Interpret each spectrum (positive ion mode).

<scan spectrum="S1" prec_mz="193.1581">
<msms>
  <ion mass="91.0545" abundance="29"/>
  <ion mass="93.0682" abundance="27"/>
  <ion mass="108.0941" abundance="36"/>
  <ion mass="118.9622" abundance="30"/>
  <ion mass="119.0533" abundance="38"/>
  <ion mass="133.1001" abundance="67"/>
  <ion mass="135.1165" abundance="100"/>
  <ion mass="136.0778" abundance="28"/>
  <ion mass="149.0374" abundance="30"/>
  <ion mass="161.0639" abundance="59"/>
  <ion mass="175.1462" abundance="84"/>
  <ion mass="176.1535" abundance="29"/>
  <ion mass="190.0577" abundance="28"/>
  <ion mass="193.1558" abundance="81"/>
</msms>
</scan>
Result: Fragments with one fitting formula: 135.1165 C10H15+, 91.0545 C7H7+. Possible markers: 91.0545 (benzyl or tropylium). tR 248 s.

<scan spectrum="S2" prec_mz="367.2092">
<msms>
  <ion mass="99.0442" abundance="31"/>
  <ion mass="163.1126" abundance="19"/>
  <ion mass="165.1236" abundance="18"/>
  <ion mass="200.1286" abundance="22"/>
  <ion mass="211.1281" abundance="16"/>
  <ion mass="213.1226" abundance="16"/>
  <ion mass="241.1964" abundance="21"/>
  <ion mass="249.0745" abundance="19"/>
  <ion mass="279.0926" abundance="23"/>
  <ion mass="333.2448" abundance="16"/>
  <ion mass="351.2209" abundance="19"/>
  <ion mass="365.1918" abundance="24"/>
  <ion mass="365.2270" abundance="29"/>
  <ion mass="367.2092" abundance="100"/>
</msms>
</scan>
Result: Tentative composition C18H32NaO6+. The call may need more than this one scan. tR 248 s.

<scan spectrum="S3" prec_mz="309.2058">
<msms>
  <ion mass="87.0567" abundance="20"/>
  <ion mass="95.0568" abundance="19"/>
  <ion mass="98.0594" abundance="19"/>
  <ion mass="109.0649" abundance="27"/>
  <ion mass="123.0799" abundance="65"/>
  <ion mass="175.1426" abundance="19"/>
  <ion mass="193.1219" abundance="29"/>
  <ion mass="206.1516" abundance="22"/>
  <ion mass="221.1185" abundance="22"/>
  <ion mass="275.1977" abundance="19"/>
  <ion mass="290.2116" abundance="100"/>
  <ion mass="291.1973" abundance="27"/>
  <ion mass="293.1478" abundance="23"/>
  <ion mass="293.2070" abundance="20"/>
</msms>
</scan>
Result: Tentative composition C18H29O4+. tR 248 s.

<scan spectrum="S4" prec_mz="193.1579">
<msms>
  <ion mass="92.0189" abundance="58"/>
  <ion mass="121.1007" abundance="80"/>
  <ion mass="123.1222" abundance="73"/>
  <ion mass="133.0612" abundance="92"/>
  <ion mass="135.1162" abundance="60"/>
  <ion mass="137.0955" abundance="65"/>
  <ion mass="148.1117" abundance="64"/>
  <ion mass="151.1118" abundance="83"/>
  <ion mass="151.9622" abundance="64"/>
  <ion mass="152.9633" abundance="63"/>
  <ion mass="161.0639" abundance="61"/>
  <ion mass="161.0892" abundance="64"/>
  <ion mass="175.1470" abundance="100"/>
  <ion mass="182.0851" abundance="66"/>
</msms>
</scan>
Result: Tentative composition C13H21O+. Some main peaks are unassigned, so the spectrum may be mixed. tR 249 s.

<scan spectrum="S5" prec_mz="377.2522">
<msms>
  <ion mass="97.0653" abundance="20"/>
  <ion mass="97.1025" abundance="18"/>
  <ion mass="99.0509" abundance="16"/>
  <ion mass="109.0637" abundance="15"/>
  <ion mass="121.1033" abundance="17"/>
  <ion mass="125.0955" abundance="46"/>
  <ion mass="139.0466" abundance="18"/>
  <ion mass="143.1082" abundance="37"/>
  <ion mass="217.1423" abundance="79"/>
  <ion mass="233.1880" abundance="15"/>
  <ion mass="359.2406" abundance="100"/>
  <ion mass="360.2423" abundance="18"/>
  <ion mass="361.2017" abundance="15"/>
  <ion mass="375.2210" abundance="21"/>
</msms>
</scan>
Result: Tentative composition C19H37O7+. A better scan would help confirm this. Some main peaks are unassigned, so the spectrum may be mixed. tR 251 s.

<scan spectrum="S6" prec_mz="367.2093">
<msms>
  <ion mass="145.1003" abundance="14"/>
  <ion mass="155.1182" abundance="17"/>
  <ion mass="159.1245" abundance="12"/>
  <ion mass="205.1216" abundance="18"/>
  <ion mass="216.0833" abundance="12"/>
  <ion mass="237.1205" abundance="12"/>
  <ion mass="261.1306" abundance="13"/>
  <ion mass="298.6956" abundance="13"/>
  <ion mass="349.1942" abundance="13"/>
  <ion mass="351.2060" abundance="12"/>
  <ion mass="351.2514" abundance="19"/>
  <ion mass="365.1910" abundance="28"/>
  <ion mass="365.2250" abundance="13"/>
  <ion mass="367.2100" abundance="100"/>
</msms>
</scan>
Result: Tentative composition C18H32NaO6+. The call may need more than this one scan. tR 251 s.

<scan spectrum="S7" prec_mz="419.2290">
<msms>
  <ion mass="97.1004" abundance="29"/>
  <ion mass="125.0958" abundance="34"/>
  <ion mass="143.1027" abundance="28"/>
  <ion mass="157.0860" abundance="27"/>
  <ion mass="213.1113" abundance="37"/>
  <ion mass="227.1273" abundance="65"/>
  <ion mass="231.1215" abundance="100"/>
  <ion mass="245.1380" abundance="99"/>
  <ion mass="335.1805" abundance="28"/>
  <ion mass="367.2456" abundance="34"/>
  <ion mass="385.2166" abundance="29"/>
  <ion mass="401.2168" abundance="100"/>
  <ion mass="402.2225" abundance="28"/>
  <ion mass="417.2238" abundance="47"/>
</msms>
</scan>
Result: Tentative composition C20H35O9+. A better scan would help confirm this. tR 252 s.

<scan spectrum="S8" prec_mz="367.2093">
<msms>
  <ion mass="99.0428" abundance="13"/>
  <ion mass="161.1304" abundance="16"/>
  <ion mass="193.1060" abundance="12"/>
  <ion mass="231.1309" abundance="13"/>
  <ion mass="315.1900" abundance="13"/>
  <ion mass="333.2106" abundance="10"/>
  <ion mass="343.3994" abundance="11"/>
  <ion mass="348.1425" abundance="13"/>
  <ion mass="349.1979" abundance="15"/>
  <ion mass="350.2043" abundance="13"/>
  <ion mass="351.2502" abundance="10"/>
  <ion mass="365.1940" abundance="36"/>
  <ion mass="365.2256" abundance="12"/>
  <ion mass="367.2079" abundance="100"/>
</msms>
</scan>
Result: Tentative composition C18H32NaO6+. tR 252 s.

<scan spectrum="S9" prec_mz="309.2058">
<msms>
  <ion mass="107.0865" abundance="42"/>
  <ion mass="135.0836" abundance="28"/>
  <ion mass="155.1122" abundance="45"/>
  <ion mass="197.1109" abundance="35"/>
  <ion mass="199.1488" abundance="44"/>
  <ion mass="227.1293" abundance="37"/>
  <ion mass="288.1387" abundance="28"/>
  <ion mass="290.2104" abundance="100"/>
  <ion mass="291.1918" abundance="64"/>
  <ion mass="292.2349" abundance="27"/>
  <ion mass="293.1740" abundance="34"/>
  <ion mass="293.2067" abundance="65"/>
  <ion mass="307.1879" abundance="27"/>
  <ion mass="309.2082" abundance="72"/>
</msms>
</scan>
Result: Tentative composition C18H29O4+. A better scan would help confirm this. tR 253 s.

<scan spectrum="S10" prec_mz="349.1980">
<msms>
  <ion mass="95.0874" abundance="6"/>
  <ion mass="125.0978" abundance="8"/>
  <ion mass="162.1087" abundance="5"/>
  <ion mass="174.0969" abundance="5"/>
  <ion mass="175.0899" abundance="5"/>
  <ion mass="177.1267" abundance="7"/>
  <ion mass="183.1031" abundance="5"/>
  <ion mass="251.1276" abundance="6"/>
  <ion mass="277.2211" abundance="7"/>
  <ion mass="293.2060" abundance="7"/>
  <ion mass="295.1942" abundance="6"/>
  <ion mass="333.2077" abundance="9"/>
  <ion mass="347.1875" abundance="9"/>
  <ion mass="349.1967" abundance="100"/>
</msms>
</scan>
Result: Tentative composition C18H30NaO5+. The call may need more than this one scan. tR 255 s.

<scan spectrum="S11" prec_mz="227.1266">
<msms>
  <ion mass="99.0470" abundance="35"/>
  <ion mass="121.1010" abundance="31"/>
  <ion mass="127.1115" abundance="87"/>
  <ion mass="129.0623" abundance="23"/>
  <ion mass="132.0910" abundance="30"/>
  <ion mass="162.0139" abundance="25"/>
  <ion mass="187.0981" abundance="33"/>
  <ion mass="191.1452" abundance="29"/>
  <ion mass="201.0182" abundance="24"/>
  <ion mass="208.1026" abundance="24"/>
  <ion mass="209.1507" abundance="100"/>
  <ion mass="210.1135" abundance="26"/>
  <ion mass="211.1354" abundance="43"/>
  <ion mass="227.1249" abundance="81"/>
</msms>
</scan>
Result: Fragments with one fitting formula: 121.1010 C9H13+. tR 257 s.

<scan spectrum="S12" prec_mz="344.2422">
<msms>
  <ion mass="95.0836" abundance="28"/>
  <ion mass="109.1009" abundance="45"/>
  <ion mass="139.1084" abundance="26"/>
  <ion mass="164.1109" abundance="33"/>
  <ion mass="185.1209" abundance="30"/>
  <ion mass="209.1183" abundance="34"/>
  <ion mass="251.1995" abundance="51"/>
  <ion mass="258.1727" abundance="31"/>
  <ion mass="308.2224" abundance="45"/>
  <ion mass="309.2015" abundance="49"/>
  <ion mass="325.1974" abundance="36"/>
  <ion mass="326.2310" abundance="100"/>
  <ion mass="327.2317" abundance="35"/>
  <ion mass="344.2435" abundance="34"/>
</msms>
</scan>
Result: Tentative composition C18H34NO5+. tR 258 s.

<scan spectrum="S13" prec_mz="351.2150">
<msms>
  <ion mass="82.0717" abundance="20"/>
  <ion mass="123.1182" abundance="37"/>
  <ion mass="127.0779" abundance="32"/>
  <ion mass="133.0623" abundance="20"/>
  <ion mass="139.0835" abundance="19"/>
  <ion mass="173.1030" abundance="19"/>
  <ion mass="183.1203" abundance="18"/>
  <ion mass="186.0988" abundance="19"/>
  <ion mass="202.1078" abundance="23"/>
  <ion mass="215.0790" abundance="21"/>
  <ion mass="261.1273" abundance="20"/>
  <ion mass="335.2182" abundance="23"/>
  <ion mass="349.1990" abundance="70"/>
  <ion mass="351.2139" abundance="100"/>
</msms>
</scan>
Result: Tentative composition C18H32NaO5+. The call may need more than this one scan. tR 259 s.

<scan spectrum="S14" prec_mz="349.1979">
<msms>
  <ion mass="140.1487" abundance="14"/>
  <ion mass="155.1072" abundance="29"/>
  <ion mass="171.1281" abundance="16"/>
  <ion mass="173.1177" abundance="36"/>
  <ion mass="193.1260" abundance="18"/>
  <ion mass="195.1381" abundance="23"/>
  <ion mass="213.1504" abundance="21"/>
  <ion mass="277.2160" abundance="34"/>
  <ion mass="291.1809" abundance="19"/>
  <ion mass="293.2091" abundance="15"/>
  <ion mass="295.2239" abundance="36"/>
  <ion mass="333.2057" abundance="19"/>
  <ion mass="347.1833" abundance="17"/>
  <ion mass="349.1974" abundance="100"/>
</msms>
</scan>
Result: Tentative composition C18H30NaO5+. This ion alone may not settle the call. tR 261 s.

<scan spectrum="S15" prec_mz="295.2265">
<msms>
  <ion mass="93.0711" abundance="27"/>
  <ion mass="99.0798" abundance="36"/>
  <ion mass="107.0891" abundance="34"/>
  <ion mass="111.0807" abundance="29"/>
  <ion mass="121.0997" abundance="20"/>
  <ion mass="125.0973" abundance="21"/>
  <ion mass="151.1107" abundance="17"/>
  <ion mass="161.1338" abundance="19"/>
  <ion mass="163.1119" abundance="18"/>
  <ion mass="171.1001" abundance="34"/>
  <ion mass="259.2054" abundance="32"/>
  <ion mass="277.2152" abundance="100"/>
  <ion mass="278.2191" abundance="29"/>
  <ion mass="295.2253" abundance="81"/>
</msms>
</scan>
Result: The ion is C18H31O3+. A better scan would help confirm this. tR 262 s.

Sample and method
Organism or sample type: Homo sapiens
MS platform: maXis
Material: skin of right hand
Study: Amazon urbanization skin and environmental samples
